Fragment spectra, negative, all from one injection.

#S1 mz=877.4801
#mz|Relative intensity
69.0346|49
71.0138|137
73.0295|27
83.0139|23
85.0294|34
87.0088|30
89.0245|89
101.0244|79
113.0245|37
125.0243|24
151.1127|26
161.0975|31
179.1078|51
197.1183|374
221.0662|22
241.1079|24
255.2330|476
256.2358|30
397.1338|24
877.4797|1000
Tentative composition C43H73O18-. Estimated probability 0.59. CE 27.5.
Assigned peaks: 69.0346 C4H5O-; 71.0138 C3H3O2-; 73.0295 C3H5O2-; 83.0139 C4H3O2-; 85.0294 C4H5O2-; 87.0088 C3H3O3-; 89.0245 C3H5O3-; 101.0244 C4H5O3-; 113.0245 C5H5O3-; 125.0243 C6H5O3-; 151.1127 C10H15O-; 161.0975 C11H13O-; 179.1078 C11H15O2-; 197.1183 C11H17O3-; 221.0662 C8H13O7-; 241.1079 C12H17O5-; 255.2330 C16H31O2-; 877.4797 C43H73O18- (precursor)

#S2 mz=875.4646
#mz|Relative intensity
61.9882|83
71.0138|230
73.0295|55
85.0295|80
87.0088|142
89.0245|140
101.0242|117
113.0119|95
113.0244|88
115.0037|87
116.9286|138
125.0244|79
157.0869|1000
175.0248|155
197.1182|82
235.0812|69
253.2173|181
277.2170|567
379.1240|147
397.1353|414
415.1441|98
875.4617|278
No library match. No formula scored well. Small ions: 157.0869 C8H13O3-, 125.0244 C6H5O3-, 115.0037 C4H3O4-, 113.0244 C5H5O3-, 101.0242 C4H5O3-, 89.0245 C3H5O3-, 87.0088 C3H3O3-, 85.0295 C4H5O2-, 73.0295 C3H5O2-, 71.0138 C3H3O2-. CE 27.5.

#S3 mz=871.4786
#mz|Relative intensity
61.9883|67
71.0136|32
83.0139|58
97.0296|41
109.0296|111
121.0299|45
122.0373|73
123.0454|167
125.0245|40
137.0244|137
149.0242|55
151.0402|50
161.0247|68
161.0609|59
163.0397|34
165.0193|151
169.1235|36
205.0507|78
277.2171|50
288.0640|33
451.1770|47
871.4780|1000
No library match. No formula scored well. Small ions: 169.1235 C10H17O2-, 165.0193 C8H5O4-, 149.0242 C8H5O3-, 137.0244 C7H5O3-, 125.0245 C6H5O3-, 123.0454 C7H7O2-, 109.0296 C6H5O2-, 97.0296 C5H5O2-, 83.0139 C4H3O2-, 71.0136 C3H3O2-. CE 27.5.

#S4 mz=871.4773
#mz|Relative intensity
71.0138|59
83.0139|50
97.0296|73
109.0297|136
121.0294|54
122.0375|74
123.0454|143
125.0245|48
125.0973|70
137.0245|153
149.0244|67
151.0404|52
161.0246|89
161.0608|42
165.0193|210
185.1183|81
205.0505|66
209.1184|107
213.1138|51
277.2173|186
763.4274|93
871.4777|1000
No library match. No formula scored well. Small ions: 149.0244 C8H5O3-, 125.0973 C8H13O-, 125.0245 C6H5O3-, 123.0454 C7H7O2-, 121.0294 C7H5O2-, 109.0297 C6H5O2-, 97.0296 C5H5O2-, 83.0139 C4H3O2-, 71.0138 C3H3O2-. CE 27.5.

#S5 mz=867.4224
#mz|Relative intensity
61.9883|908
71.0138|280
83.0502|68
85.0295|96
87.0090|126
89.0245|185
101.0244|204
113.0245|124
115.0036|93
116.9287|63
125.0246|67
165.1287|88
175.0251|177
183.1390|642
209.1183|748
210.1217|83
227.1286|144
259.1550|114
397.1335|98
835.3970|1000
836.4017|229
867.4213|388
Tentative composition C40H67O20-. Estimated probability 0.81. CE 27.5.
Assigned peaks: 71.0138 C3H3O2-; 83.0502 C5H7O-; 85.0295 C4H5O2-; 87.0090 C3H3O3-; 89.0245 C3H5O3-; 101.0244 C4H5O3-; 113.0245 C5H5O3-; 115.0036 C4H3O4-; 125.0246 C6H5O3-; 165.1287 C11H17O-; 175.0251 C6H7O6-; 183.1390 C11H19O2-; 209.1183 C12H17O3-; 227.1286 C12H19O4-; 259.1550 C13H23O5-; 835.3970 C39H63O19- (loss of CH4O); 867.4213 C40H67O20- (precursor)

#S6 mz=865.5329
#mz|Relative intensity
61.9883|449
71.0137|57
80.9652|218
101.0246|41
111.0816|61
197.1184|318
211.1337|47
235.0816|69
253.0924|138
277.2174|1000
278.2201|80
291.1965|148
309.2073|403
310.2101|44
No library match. No formula scored well. Small ions: 111.0816 C7H11O-, 71.0137 C3H3O2-. CE 27.5.

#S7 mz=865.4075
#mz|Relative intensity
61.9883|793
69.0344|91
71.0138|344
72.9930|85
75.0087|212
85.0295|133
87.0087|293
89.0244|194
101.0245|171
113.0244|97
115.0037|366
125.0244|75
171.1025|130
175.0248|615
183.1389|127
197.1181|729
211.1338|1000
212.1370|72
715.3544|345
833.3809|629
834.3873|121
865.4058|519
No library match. No formula scored well. Precursor loses CH4O to 833.3809. Small ions: 171.1025 C9H15O3-, 125.0244 C6H5O3-, 115.0037 C4H3O4-, 113.0244 C5H5O3-, 101.0245 C4H5O3-, 89.0244 C3H5O3-, 87.0087 C3H3O3-, 85.0295 C4H5O2-, 75.0087 C2H3O3-, 72.9930 C2HO3-, 71.0138 C3H3O2-, 69.0344 C4H5O-. CE 27.5.

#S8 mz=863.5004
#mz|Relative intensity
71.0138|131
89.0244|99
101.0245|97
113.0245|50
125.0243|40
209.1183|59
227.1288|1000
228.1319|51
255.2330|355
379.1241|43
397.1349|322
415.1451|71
Tentative composition C43H75O17-. Estimated probability 0.62. CE 27.5.
Assigned peaks: 71.0138 C3H3O2-; 89.0244 C3H5O3-; 101.0245 C4H5O3-; 113.0245 C5H5O3-; 125.0243 C6H5O3-; 209.1183 C12H17O3-; 227.1288 C12H19O4-; 255.2330 C16H31O2-; 379.1241 C15H23O11-; 397.1349 C15H25O12-; 415.1451 C15H27O13-

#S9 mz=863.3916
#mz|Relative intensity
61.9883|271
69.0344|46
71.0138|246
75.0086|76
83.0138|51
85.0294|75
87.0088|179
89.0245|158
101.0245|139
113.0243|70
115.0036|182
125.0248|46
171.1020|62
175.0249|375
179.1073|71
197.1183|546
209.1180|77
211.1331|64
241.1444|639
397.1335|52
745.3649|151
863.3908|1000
Tentative composition C40H63O20-. Estimated probability 0.79. CE 27.5.
Assigned peaks: 69.0344 C4H5O-; 71.0138 C3H3O2-; 75.0086 C2H3O3-; 83.0138 C4H3O2-; 85.0294 C4H5O2-; 87.0088 C3H3O3-; 89.0245 C3H5O3-; 101.0245 C4H5O3-; 113.0243 C5H5O3-; 115.0036 C4H3O4-; 125.0248 C6H5O3-; 171.1020 C9H15O3-; 175.0249 C6H7O6-; 179.1073 C11H15O2-; 197.1183 C11H17O3-; 209.1180 C12H17O3-; 241.1444 C13H21O4-; 745.3649 C36H57O16-; 863.3908 C40H63O20- (precursor)

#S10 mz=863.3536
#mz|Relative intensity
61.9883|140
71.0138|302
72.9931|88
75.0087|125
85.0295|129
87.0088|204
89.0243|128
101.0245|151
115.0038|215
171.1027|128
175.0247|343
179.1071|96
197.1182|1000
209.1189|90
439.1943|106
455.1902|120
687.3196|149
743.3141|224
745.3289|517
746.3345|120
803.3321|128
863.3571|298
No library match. No formula scored well. Precursor loses C2H4O2 to 803.3321. Small ions: 171.1027 C9H15O3-, 115.0038 C4H3O4-, 101.0245 C4H5O3-, 89.0243 C3H5O3-, 87.0088 C3H3O3-, 85.0295 C4H5O2-, 75.0087 C2H3O3-, 72.9931 C2HO3-, 71.0138 C3H3O2-. CE 27.5.

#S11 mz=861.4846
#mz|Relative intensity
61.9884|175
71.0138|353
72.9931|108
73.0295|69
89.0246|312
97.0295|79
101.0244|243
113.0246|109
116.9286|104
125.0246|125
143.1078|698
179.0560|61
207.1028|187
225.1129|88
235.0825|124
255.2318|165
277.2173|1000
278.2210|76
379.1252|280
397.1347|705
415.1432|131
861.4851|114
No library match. No formula scored well. Small ions: 143.1078 C8H15O2-, 125.0246 C6H5O3-, 113.0246 C5H5O3-, 101.0244 C4H5O3-, 97.0295 C5H5O2-, 89.0246 C3H5O3-, 73.0295 C3H5O2-, 72.9931 C2HO3-, 71.0138 C3H3O2-. CE 27.5.

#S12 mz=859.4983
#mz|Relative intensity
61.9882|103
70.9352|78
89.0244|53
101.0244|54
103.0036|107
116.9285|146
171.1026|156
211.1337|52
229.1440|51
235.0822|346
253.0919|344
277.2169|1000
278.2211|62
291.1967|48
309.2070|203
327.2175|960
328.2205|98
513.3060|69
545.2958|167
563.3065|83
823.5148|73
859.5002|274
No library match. No formula scored well. Small ions: 171.1026 C9H15O3-, 103.0036 C3H3O4-, 101.0244 C4H5O3-, 89.0244 C3H5O3-. CE 27.5.

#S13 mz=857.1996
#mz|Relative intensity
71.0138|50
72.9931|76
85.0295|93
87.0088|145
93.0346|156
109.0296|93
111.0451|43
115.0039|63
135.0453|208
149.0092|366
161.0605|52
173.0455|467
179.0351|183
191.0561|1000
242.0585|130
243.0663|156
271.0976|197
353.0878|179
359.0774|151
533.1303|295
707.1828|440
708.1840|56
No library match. No formula scored well. Small ions: 115.0039 C4H3O4-, 109.0296 C6H5O2-, 93.0346 C6H5O-, 87.0088 C3H3O3-, 85.0295 C4H5O2-, 72.9931 C2HO3-. CE 27.5.

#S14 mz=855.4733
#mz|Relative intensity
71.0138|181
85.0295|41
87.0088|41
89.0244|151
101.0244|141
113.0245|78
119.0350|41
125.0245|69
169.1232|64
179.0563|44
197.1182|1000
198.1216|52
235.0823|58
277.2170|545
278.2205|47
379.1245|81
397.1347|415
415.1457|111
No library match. No formula scored well. Small ions: 169.1232 C10H17O2-, 125.0245 C6H5O3-, 113.0245 C5H5O3-, 101.0244 C4H5O3-, 89.0244 C3H5O3-, 71.0138 C3H3O2-. CE 27.5.

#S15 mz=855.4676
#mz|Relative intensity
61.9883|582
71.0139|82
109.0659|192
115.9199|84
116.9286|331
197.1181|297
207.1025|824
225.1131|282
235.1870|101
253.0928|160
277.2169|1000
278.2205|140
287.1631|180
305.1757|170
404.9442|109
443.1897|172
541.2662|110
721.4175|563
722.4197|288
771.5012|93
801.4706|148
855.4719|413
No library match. No formula scored well. Small ions: 109.0659 C7H9O-, 71.0139 C3H3O2-. CE 27.5.

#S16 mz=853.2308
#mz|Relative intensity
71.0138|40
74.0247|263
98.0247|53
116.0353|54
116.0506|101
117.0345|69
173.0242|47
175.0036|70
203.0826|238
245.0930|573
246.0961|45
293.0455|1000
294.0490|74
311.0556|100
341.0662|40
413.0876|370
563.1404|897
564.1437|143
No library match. No formula scored well. Small ions: 117.0345 C8H5O-, 116.0506 C8H6N-, 116.0353 C4H6NO3-, 98.0247 C4H4NO2-, 74.0247 C2H4NO2-. CE 27.5.

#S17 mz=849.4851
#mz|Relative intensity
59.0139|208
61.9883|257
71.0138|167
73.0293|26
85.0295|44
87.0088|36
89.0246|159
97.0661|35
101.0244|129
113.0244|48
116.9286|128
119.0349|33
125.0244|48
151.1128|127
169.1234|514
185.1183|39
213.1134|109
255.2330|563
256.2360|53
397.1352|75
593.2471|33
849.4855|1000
Tentative composition C42H73O17-. Estimated probability 0.83. CE 27.5.
Assigned peaks: 59.0139 C2H3O2-; 71.0138 C3H3O2-; 73.0293 C3H5O2-; 85.0295 C4H5O2-; 87.0088 C3H3O3-; 89.0246 C3H5O3-; 97.0661 C6H9O-; 101.0244 C4H5O3-; 113.0244 C5H5O3-; 119.0349 C4H7O4-; 125.0244 C6H5O3-; 151.1128 C10H15O-; 169.1234 C10H17O2-; 185.1183 C10H17O3-; 213.1134 C11H17O4-; 255.2330 C16H31O2-; 397.1352 C15H25O12-; 593.2471 C26H41O15-; 849.4855 C42H73O17- (precursor)

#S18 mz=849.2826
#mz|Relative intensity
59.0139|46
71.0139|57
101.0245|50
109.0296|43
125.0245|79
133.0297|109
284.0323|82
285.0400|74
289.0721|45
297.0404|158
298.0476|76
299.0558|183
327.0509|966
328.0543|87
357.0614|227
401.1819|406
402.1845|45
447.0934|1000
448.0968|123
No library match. No formula scored well. Small ions: 125.0245 C6H5O3-, 71.0139 C3H3O2-. CE 27.5.

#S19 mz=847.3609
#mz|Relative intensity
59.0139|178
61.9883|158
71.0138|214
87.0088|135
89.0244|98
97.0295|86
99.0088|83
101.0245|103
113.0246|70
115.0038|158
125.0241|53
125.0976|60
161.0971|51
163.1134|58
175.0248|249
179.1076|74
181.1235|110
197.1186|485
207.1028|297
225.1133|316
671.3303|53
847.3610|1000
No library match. No formula scored well. Precursor loses C6H8O6 to 671.3303. Small ions: 163.1134 C11H15O-, 161.0971 C11H13O-, 125.0976 C8H13O-, 125.0241 C6H5O3-, 115.0038 C4H3O4-, 113.0246 C5H5O3-, 101.0245 C4H5O3-, 99.0088 C4H3O3-, 97.0295 C5H5O2-, 89.0244 C3H5O3-, 87.0088 C3H3O3-, 71.0138 C3H3O2-, 59.0139 C2H3O2-. CE 27.5.

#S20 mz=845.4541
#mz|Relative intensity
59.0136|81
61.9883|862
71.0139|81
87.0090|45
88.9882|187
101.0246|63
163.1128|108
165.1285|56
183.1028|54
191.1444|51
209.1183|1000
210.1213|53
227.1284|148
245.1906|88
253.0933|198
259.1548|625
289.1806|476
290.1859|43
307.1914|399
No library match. No formula scored well. Small ions: 165.1285 C11H17O-, 163.1128 C11H15O-, 101.0246 C4H5O3-, 71.0139 C3H3O2-, 59.0136 C2H3O2-. CE 27.5.

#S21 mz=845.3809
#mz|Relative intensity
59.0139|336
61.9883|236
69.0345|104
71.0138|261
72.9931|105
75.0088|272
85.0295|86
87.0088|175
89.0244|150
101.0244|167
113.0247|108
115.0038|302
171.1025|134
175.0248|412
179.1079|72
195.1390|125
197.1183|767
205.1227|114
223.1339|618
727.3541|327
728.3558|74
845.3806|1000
Tentative composition C40H61O19-. Estimated probability 0.83. CE 27.5.
Assigned peaks: 59.0139 C2H3O2-; 69.0345 C4H5O-; 71.0138 C3H3O2-; 72.9931 C2HO3-; 75.0088 C2H3O3-; 85.0295 C4H5O2-; 87.0088 C3H3O3-; 89.0244 C3H5O3-; 101.0244 C4H5O3-; 113.0247 C5H5O3-; 115.0038 C4H3O4-; 171.1025 C9H15O3-; 175.0248 C6H7O6-; 179.1079 C11H15O2-; 195.1390 C12H19O2-; 197.1183 C11H17O3-; 223.1339 C13H19O3-; 727.3541 C36H55O15-; 845.3806 C40H61O19- (precursor)

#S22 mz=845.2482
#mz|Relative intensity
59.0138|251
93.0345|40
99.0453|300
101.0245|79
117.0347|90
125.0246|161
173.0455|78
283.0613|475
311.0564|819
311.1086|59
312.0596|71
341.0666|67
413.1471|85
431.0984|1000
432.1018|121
Tentative composition C40H45O20-. Estimated probability 0.63. CE 27.5.
Assigned peaks: 59.0138 C2H3O2-; 93.0345 C6H5O-; 99.0453 C5H7O2-; 101.0245 C4H5O3-; 117.0347 C8H5O-; 125.0246 C6H5O3-; 173.0455 C7H9O5-; 283.0613 C16H11O5-; 311.0564 C17H11O6-; 311.1086 C22H15O2-; 341.0666 C18H13O7-; 413.1471 C19H25O10-; 431.0984 C21H19O10-

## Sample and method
Source given for the study: Tamarindus indica
MS platform: Q Exactive
Dataset: Reference metabolome of Tamarindus indica, several tissues, redundant spectra removed
